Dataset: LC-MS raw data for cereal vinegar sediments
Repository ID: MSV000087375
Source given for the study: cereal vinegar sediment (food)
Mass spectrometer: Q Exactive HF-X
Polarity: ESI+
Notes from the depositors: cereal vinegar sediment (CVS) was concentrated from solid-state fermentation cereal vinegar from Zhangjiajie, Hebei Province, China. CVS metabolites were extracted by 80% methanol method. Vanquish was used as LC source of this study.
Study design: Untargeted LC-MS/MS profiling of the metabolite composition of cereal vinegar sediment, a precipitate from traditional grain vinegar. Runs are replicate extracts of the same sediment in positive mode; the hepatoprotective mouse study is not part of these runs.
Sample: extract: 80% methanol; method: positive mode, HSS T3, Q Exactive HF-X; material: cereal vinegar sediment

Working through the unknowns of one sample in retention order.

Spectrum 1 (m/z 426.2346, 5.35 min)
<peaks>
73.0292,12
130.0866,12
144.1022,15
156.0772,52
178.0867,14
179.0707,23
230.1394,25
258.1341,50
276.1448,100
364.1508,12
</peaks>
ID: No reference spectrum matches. Ranked ion formulas (unconfirmed): C19H32N5O6+, score 0.25. By mass alone: 156.0772 C6H10N3O2+, 144.1022 C7H14NO2+, 130.0866 C6H12NO2+, 73.0292 C3H5O2+.

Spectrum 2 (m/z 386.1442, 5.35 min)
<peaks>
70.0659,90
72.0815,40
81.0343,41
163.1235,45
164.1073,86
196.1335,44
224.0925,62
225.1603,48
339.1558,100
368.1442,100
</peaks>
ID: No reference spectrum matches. No formula scored well. Neutral losses: C6H10O5 to 224.0925. By mass alone: 164.1073 C10H14NO+, 163.1235 C10H15N2+, 81.0343 C5H5O+, 72.0815 C4H10N+, 70.0659 C4H8N+.

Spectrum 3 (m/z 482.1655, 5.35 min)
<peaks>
70.0660,6 = C4H8N+
110.0716,6
166.0504,36 = C8H8NO3+
167.0577,4
176.0709,8 = C10H10NO2+
194.0814,9 = C10H12NO3+
302.1029,25 = C16H16NO5+
320.1137,100 = C16H18NO6+
356.1468,6
482.1700,25 = C22H28NO11+ precursor
</peaks>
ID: Best ion formula, uncertain: C22H28NO11+. Estimated probability 0.84.

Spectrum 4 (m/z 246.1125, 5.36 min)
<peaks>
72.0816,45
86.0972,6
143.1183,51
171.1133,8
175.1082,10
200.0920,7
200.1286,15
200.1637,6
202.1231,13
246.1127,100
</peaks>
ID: Best ion formula, uncertain: C14H16NO3+. A better scan would help confirm this.

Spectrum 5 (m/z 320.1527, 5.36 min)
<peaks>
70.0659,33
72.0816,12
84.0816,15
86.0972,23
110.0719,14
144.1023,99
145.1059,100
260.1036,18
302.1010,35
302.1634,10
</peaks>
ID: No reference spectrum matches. No formula scored well. By mass alone: 144.1023 C7H14NO2+, 110.0719 C5H8N3+, 86.0972 C5H12N+, 84.0816 C5H10N+, 72.0816 C4H10N+, 70.0659 C4H8N+.

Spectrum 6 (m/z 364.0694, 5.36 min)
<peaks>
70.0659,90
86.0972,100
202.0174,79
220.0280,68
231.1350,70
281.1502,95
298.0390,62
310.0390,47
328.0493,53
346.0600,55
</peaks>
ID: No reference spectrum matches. No formula scored well. Neutral losses: H2O to 346.0600, 2 H2O to 328.0493, 3 H2O to 310.0390, C6H10O5 to 202.0174. By mass alone: 86.0972 C5H12N+, 70.0659 C4H8N+.

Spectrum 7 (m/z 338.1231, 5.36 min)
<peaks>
70.0659,24 = C4H8N+
81.0343,10 = C5H5O+
86.0972,10 = C5H12N+
164.1075,48 = C10H14NO+
181.0975,13
209.0921,10
225.0876,14
235.1445,11
320.1120,17
338.1235,100 = C16H20NO7+ precursor
</peaks>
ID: Best ion formula, uncertain: C16H20NO7+. Another ion of the same compound would help confirm this. Estimated probability 0.51.

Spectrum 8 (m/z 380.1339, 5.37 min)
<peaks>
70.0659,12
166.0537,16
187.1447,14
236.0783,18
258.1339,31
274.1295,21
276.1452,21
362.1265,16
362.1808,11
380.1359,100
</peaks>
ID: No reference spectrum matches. No formula scored well. By mass alone: 70.0659 C4H8N+.

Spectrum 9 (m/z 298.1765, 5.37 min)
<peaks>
84.0451,22 = C4H6NO+
114.0555,41 = C5H8NO2+
142.0503,100 = C6H8NO3+
164.0710,20 = C9H10NO2+
166.0728,78
209.1288,20 = C11H17N2O2+ (loss of C3H7NO2)
235.1447,27 = C13H19N2O2+ (loss of CH5NO2)
252.1713,16 = C13H22N3O2+ (loss of CH2O2)
280.1200,14
298.1762,17 = C14H24N3O4+ precursor
</peaks>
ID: Best ion formula, uncertain: C14H24N3O4+. Estimated probability 0.82.

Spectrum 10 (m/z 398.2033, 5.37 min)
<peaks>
70.0659,7 = C4H8N+
152.0572,13 = C5H6N5O+
195.1133,67 = C10H15N2O2+
238.0941,4 = C9H12N5O3+
266.0888,83 = C10H12N5O4+
306.1568,6 = C14H20N5O3+ (loss of C3H8O3)
380.1389,5
380.1935,62 = C17H26N5O5+ (loss of H2O)
381.1761,4
398.2040,100 = C17H28N5O6+ precursor
</peaks>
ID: Best ion formula, uncertain: C17H28N5O6+. This spectrum alone may not be enough to confirm it. Estimated probability 0.60.

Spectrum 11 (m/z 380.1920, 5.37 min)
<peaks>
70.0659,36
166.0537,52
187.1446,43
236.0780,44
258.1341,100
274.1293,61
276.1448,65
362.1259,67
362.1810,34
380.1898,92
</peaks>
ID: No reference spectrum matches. No formula scored well. By mass alone: 70.0659 C4H8N+.

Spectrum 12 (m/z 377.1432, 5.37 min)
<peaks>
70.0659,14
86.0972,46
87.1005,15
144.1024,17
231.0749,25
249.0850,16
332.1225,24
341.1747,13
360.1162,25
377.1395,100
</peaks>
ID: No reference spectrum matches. No formula scored well. Neutral losses: CH3NO to 332.1225. By mass alone: 144.1024 C7H14NO2+, 86.0972 C5H12N+, 70.0659 C4H8N+.

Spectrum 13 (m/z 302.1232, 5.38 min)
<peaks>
70.0659,100 = C4H8N+
72.0816,40 = C4H10N+
81.0342,82 = C5H5O+
86.0972,37 = C5H12N+
256.1302,42
266.1401,90
284.1153,43
284.1507,87
285.1466,41
302.1258,56 = C13H20NO7+ precursor
</peaks>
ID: Best ion formula, uncertain: C13H20NO7+. This spectrum alone may not be enough to confirm it. Estimated probability 0.76.
Candidates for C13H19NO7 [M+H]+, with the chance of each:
CCC1=C(C)C(=O)N(C2OC(CO)C(O)C(O)C2O)C1=O, p=28%
none of these, p=72%

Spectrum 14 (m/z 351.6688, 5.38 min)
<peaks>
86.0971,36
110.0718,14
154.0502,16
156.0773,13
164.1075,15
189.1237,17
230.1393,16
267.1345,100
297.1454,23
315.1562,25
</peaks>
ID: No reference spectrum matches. No formula scored well. By mass alone: 110.0718 C5H8N3+, 86.0971 C5H12N+.

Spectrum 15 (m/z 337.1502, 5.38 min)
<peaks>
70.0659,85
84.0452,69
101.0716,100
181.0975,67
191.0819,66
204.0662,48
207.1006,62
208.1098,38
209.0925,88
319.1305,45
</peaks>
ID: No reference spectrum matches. Ranked ion formulas (unconfirmed): C15H21N4O5+, score 0.49. Neutral losses: C5H7NO3 to 208.1098. By mass alone: 101.0716 C4H9N2O+, 84.0452 C4H6NO+, 70.0659 C4H8N+.

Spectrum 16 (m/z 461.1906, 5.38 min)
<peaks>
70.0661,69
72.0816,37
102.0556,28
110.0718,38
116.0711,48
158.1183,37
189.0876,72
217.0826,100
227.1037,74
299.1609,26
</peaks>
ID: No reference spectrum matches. No formula scored well. By mass alone: 158.1183 C8H16NO2+, 116.0711 C5H10NO2+, 110.0718 C5H8N3+, 102.0556 C4H8NO2+, 72.0816 C4H10N+.

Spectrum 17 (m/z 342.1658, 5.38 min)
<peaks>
70.0659,100 = C4H8N+
102.0557,3
116.0712,28 = C5H10NO2+
168.0658,2
181.0976,3
199.1082,84 = C9H15N2O3+
209.0932,3
227.1033,80 = C10H15N2O4+
245.1138,3
324.1546,4
</peaks>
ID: Likely Pro-Glu-Pro, O=C(O)CCC(NC(=O)C1CCCN1)C(=O)N1CCCC1C(=O)O or a close isomer (C15H23N3O6, [M+H]+). Class: Polypeptides. Estimated probability 0.73.
Candidates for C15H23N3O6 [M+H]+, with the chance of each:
Pro-Glu-Pro, O=C(O)CCC(NC(=O)C1CCCN1)C(=O)N1CCCC1C(=O)O, p=73%
none of these, p=27%

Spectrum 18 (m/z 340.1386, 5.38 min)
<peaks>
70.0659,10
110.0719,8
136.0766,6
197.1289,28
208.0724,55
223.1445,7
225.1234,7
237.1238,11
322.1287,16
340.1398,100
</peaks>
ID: Best ion formula, uncertain: C16H22NO7+. A better scan would help confirm this.

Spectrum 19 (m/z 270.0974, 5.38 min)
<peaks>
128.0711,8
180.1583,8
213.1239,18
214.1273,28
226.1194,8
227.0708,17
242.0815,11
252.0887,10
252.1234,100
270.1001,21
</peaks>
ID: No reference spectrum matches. No formula scored well. By mass alone: 128.0711 C6H10NO2+.

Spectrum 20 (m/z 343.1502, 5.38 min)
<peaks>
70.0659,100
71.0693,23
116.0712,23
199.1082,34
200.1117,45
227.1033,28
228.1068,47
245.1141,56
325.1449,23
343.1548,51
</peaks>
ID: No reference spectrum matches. No formula scored well. By mass alone: 116.0712 C5H10NO2+, 70.0659 C4H8N+.

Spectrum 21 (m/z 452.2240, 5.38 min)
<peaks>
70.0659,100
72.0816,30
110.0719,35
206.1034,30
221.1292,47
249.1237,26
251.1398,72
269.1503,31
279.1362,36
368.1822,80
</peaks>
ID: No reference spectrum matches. No formula scored well. By mass alone: 110.0719 C5H8N3+, 70.0659 C4H8N+.

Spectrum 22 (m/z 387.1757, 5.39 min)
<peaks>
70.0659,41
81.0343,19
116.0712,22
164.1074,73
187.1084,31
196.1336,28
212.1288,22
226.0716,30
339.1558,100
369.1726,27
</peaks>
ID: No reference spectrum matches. Ranked ion formulas (unconfirmed): C17H27N2O8+, score 0.60. Assuming C17H27N2O8+: fragment formulas: 339.1558 C16H23N2O6+, 226.0716 C10H12NO5+, 212.1288 C11H18NO3+, 196.1336 C11H18NO2+, 187.1084 C8H15N2O3+, 164.1074 C10H14NO+, 116.0712 C5H10NO2+, 81.0343 C5H5O+, 70.0659 C4H8N+.

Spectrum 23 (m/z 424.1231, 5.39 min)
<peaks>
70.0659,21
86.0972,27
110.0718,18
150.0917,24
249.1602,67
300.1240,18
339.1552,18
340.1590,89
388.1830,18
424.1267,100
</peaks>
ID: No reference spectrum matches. No formula scored well. By mass alone: 150.0917 C9H12NO+, 110.0718 C5H8N3+, 86.0972 C5H12N+, 70.0659 C4H8N+.

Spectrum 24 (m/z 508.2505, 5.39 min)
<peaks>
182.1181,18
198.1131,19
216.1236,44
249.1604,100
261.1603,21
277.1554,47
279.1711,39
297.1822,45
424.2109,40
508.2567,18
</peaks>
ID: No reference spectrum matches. No formula scored well.

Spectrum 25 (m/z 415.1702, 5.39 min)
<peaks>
70.0660,32 = C4H8N+
110.0720,69
156.0773,47
182.0814,22 = C9H12NO3+
253.1186,26 = C12H17N2O4+
331.1297,95 = C17H19N2O5+ (loss of CH8O4)
361.1414,16 = C18H21N2O6+ (loss of 3 H2O)
379.1559,18
397.1683,27
415.1751,100 = C18H27N2O9+ precursor
</peaks>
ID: Best ion formula, uncertain: C18H27N2O9+. Another ion of the same compound would help confirm this. Estimated probability 0.70.

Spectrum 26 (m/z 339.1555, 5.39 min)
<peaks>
70.0660,11 = C4H8N+
81.0342,6 = C5H5O+
84.0815,7 = C5H10N+
164.1075,34 = C10H14NO+
197.1291,7 = C10H17N2O2+
208.0732,15 = C11H12O4+•
279.0999,6
321.1096,10
321.1480,14
339.1566,100 = C16H23N2O6+ precursor
</peaks>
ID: Best ion formula, uncertain: C16H23N2O6+. A better scan would help confirm this. Estimated probability 0.53.

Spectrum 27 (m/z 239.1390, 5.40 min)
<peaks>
70.0659,2 = C4H8N+
137.1078,18 = C8H13N2+
140.0347,11 = C6H6NO3+ (loss of C6H13N)
179.0823,2 = C9H11N2O2+ (loss of C3H8O)
179.1186,3 = C10H15N2O+ (loss of C2H4O2)
193.0689,4
193.0978,2 = C10H13N2O2+ (loss of C2H6O)
211.1082,9 = C10H15N2O3+ (loss of C2H4)
221.0926,5
239.1393,100 = C12H19N2O3+ precursor
</peaks>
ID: The ion is C12H19N2O3+. A better scan would help confirm this. Estimated probability 0.94.
Candidates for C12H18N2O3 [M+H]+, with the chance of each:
NCCCNC(Cc1ccc(O)cc1)C(=O)O, p=12%
none of these, p=88%

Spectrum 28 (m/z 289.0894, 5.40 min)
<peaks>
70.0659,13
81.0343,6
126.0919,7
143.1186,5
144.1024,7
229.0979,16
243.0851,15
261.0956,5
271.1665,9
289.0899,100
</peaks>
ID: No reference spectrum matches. No formula scored well. Neutral losses: CO to 261.0956, CH2O2 to 243.0851. By mass alone: 126.0919 C7H12NO+, 81.0343 C5H5O+, 70.0659 C4H8N+.

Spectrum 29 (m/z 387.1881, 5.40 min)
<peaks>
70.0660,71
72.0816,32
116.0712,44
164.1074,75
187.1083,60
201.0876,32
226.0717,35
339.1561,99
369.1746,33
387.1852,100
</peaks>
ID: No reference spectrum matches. No formula scored well. By mass alone: 164.1074 C10H14NO+, 116.0712 C5H10NO2+.

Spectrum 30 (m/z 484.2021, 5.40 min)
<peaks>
70.0658,76 = C4H8N+
111.0447,48 = C6H7O2+
130.0869,45 = C6H12NO2+
168.0661,48 = C8H10NO3+
192.0655,86 = C10H10NO3+
202.1082,57 = C9H16NO4+
220.0612,81 = C11H10NO4+
262.1288,100 = C11H20NO6+
322.1273,45
466.1796,57
</peaks>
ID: Best ion formula, uncertain: C19H34NO13+. Estimated probability 0.72.

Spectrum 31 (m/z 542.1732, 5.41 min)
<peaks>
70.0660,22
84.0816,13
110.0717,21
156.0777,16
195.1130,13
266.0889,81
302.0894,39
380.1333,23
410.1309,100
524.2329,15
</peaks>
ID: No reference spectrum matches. No formula scored well. By mass alone: 156.0777 C6H10N3O2+, 110.0717 C5H8N3+, 84.0816 C5H10N+.

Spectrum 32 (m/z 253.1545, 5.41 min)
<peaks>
70.0659,60 = C4H8N+
85.0291,18 = C4H5O2+
88.0764,15 = C4H10NO+
110.0719,60
156.0773,100
182.0818,14 = C9H12NO3+ (loss of C4H9N)
193.1340,65 = C11H17N2O+ (loss of C2H4O2)
235.1171,58
236.0927,14
253.1550,76 = C13H21N2O3+ precursor
</peaks>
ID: Best ion formula, uncertain: C13H21N2O3+. Estimated probability 0.57.

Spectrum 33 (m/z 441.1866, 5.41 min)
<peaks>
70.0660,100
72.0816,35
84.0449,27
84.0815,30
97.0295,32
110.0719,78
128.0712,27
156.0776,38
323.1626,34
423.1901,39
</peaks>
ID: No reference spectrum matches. No formula scored well. By mass alone: 156.0776 C6H10N3O2+, 128.0712 C6H10NO2+, 110.0719 C5H8N3+, 84.0815 C5H10N+, 84.0449 C4H6NO+, 72.0816 C4H10N+.

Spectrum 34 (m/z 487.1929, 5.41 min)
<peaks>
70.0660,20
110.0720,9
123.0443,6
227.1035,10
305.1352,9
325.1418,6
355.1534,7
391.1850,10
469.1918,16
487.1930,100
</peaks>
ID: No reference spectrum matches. No formula scored well. Neutral losses: C5H8O4 to 355.1534, C6H10O5 to 325.1418. By mass alone: 123.0443 C7H7O2+, 110.0720 C5H8N3+.
